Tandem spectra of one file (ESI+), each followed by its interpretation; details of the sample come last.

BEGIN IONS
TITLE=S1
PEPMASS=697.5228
80.9354 12
162.0677 15
163.0737 15 C8H12NaO2+
181.0503 26
184.0739 28
209.0809 19
210.0900 15
253.0716 100
309.1336 17
323.1192 22
327.1470 12
337.2765 23
514.4639 63
515.4715 27
638.4531 47 C34H66NNaO6P+ (C3H9N lost)
639.4554 34
694.6287 17
697.5280 21 C37H75N2NaO6P+ (precursor)
END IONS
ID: Best ion formula, uncertain: C37H75N2NaO6P+. Another ion of the same compound would help confirm this. tR 10.1 min.

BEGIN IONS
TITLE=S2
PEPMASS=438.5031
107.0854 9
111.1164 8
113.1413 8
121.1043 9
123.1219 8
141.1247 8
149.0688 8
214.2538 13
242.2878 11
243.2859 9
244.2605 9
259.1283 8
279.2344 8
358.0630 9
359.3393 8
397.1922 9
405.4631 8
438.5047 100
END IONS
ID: Best ion formula, uncertain: C30H64N+. tR 12.8 min.

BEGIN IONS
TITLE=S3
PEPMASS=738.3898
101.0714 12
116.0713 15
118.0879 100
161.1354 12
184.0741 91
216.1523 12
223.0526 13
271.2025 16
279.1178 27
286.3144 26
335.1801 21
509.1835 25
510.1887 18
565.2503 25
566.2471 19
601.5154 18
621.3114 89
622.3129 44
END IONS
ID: Small ions: 116.0713 C5H10NO2+, 101.0714 C4H9N2O+. tR 9.9 min.

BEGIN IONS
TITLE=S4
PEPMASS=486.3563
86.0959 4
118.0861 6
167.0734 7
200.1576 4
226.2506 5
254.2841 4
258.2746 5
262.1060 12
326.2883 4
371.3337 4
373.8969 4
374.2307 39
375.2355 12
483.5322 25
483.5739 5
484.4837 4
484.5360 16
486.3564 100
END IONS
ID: Small ions: 118.0861 C5H12NO2+, 86.0959 C5H12N+. tR 10.0 min.

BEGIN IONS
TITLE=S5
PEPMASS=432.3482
105.0721 8
109.0642 7 C7H9O+
109.1015 7 C8H13+
111.0809 8 C7H11O+
119.0851 8 C9H11+
124.0779 8
125.0030 8
134.0602 7 C8H8NO+
138.0560 50
139.0612 8
166.0507 100 C8H8NO3+
167.0548 16
179.0035 8
195.1554 7
198.0149 7
383.2064 8
389.2655 6
432.3460 9 C27H46NO3+ (precursor)
END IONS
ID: Best ion formula, uncertain: C27H46NO3+. tR 9.6 min.

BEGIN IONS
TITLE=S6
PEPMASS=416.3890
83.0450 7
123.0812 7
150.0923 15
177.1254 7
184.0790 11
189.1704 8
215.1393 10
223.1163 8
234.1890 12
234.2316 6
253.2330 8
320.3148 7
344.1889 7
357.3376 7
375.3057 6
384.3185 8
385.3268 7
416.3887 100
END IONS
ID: Best ion formula, uncertain: C28H50NO+. tR 9.6 min.

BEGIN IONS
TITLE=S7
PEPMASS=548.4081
86.1126 12
135.0428 14 C8H7O2+
155.0119 15
174.0305 13 C6H9NO3P+
185.0835 12 C12H11NO+•
195.8280 11
258.1515 15
261.1227 13
277.1658 16
278.2973 12
304.1505 11
322.1642 30
376.3951 100 C26H50N+
377.4010 45
394.4093 55
395.4092 19
530.3956 27 C29H57NO5P+ (H2O lost)
548.4061 32 C29H59NO6P+ (precursor)
END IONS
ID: Probably LPE O-24:2, C29H58NO6P, as [M+H]+. This scan alone may not settle the call. tR 9.2 min.

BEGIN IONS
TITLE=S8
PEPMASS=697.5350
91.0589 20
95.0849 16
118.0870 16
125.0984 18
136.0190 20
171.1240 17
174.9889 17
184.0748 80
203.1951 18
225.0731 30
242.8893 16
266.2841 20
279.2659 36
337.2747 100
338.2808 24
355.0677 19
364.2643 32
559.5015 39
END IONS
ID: Small ions: 118.0870 C5H12NO2+, 95.0849 C7H11+. tR 11.8 min.

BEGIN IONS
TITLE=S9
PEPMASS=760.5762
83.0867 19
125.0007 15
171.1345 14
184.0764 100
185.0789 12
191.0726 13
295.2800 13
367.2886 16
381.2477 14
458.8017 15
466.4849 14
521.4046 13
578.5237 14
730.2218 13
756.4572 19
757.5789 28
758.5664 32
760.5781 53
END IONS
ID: Best ion formula, uncertain: C42H81NO8P+. What was isolated is the M+2 isotope of that ion. tR 13.0 min.

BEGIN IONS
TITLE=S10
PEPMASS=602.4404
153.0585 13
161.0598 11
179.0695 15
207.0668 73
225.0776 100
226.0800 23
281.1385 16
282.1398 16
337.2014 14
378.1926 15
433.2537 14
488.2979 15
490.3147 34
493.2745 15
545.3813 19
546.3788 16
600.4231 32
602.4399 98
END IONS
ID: Losses from the precursor: C4H8 to 546.3788. tR 10.6 min.

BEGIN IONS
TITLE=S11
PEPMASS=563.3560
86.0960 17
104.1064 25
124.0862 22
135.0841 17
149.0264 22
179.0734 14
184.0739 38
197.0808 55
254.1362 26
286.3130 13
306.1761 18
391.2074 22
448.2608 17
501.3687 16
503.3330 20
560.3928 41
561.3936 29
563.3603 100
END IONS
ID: Losses from the precursor: C2H4O2 to 503.3330. Small ions: 124.0862 C6H10N3+, 104.1064 C5H14NO+, 86.0960 C5H12N+. Often a marker: 104.1064 (choline); isomers are possible. tR 9.6 min.

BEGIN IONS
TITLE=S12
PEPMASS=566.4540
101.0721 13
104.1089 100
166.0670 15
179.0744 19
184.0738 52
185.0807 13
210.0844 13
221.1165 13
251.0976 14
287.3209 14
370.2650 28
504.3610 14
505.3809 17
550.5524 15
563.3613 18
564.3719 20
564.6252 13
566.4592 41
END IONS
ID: Best ion formula, uncertain: C30H65NO6P+. Some main peaks are unassigned, so the spectrum may be mixed. tR 9.5 min.

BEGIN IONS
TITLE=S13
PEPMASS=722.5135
120.9672 28
123.1187 22
133.0883 17
145.9992 22 C4H5NO3P+
164.0098 25
184.0750 100 C12H10NO+
185.0793 27
247.2458 18
279.2676 37 C19H35O+
337.2766 34 C24H35N+•
359.2586 35 C23H35O3+
361.2731 27
363.2869 28
364.2586 18
441.2575 19
540.4702 20
681.4757 29
682.4967 21 C39H71O7P+•
END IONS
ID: Best ion formula, uncertain: C39H74NNaO7P+. Another ion of the same compound would help confirm this. tR 13.1 min.

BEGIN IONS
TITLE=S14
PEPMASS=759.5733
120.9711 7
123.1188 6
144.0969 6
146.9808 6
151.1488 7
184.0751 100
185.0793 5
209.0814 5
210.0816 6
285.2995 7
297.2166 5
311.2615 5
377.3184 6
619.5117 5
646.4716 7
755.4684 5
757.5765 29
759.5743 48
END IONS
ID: Probably PC 34:2, C42H80NO8P, as [M+H]+. What was isolated is the M+1 isotope of that ion. tR 13.1 min.

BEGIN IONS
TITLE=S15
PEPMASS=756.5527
95.0879 5
146.9844 7 C4H4O4P+
181.0504 15 C9H9O4+
184.0742 100 C5H15NO4P+
185.0778 9
209.0842 8
253.0718 34
254.0791 11 C8H17NO6P+
337.2786 5
362.2753 5
363.2840 5
443.2454 5
611.5410 6 C41H71O3+
614.5441 6
647.4216 6
647.4637 5 C35H68O8P+
697.4741 10
756.5488 5 C42H79NO8P+ (precursor)
END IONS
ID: Probably PC 34:3, C42H78NO8P, as [M+H]+. tR 13.1 min.

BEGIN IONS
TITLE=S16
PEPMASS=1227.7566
168.0643 14 C8H10NO3+
204.0880 6
293.7105 6
319.1273 5 C16H19N2O5+
343.1861 5 C16H27N2O6+
365.1617 4
366.1404 100 C14H24NO10+
367.1417 11
367.2425 5
368.1493 6 C21H22NO5+
431.2577 4
520.5137 7
521.5133 7
524.3904 4
528.1951 7
681.6799 4
690.2313 5
1021.6094 4
END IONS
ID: Ion C60H111N2O23+, likely [M+H]+ of C60H110N2O23; structure open. tR 13.4 min.
Candidates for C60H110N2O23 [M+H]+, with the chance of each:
- 0.10 Gb4Cer d18:1/16:0, CCCCCCCCCCCCCC=CC(O)C(COC1OC(CO)C(OC2OC(CO)C(OC3OC(CO)C(O)C(OC4OC(CO)C(O)C(O)C4NC(C)=O)C3O)C(O)C2O)C(O)C1O)NC(=O)CCCCCCCCCCCCCCC
- 0.10 GA1 d18:1/16:0, CCCCCCCCCCCCCC=CC(O)C(COC1OC(CO)C(OC2OC(CO)C(OC3OC(CO)C(O)C(OC4OC(CO)C(O)C(O)C4O)C3NC(C)=O)C(O)C2O)C(O)C1O)NC(=O)CCCCCCCCCCCCCCC
- 0.07 GA1 d18:0/28:5, CCCCCCC=CCCCCCCCC(=O)NC(COC1OC(CO)C(OC2OC(CO)C(OC3OC(CO)C(O)C(OC4OC(CO)C(O)C(O)C4O)C3NC(C)=O)C(O)C2O)C(O)C1O)C(O)CCCCCCCCCCCCCCC
- 0.07 GA1 d20:0/14:1, CCCCC=CCCCCCCCC(=O)NC(COC1OC(CO)C(OC2OC(CO)C(OC3OC(CO)C(O)C(OC4OC(CO)C(O)C(O)C4O)C3NC(C)=O)C(O)C2O)C(O)C1O)C(O)CCCCCCCCCCCCCCCCC
- 0.05 GA1 d18:0/32:6, CCCCCCCCCC=CCCCCC(=O)NC(COC1OC(CO)C(OC2OC(CO)C(OC3OC(CO)C(O)C(OC4OC(CO)C(O)C(O)C4O)C3NC(C)=O)C(O)C2O)C(O)C1O)C(O)CCCCCCCCCCCCCCC
- 0.61 something else

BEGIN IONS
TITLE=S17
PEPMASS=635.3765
133.1044 17
177.0890 14 C9H14NaO2+
189.0951 15
207.0615 15 C9H12NaO4+
207.1021 15 C12H15O3+
211.0970 58 C11H15O4+
233.0810 19 C13H13O4+
251.0925 100 C13H15O5+
267.1608 13
269.1006 46
272.1222 14
515.3427 27
575.3544 30 C31H52NaO8+ (C2H4O2 lost)
576.3606 31 C31H53NaO8+•
632.4130 42
632.4788 22
633.4125 23
635.3771 91 C33H56NaO10+ (precursor)
END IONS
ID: Best ion formula, uncertain: C33H56NaO10+. This scan alone may not settle the call. tR 9.5 min.

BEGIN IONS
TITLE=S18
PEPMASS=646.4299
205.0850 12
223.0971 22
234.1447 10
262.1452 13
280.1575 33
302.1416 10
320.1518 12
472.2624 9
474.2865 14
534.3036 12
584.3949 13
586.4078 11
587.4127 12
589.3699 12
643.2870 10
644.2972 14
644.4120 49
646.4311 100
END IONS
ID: Losses from the precursor: C2H4O2 to 586.4078. tR 9.7 min.

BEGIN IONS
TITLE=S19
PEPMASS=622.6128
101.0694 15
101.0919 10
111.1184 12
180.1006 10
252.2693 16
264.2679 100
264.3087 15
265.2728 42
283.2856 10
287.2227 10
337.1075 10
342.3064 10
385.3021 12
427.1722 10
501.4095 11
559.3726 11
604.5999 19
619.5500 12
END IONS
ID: Ion C40H80NO3+, likely [M+H]+ of C40H79NO3; structure open. tR 12.7 min.

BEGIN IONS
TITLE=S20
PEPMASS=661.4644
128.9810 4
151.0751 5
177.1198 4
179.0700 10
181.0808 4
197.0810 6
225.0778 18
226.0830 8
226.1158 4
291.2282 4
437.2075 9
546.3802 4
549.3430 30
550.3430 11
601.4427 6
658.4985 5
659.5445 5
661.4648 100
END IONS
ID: Best ion formula, uncertain: C37H66NaO8+. Another ion of the same compound would help confirm this. tR 11.6 min.

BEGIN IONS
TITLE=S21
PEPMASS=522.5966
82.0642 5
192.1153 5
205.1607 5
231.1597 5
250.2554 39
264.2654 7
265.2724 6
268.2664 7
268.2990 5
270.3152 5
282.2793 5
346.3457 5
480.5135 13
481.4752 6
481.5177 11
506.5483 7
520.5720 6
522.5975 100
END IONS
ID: Best ion formula, uncertain: C36H76N+. tR 12.2 min.

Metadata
Species named by the depositors: Pseudomonas aeruginosa group
Mass spectrometer: maXis
Health: cystic fibrosis
Material: sputum (uncultured)
Dataset: WinCF pH Experiments
Keywords: cystic fibrosis
MassIVE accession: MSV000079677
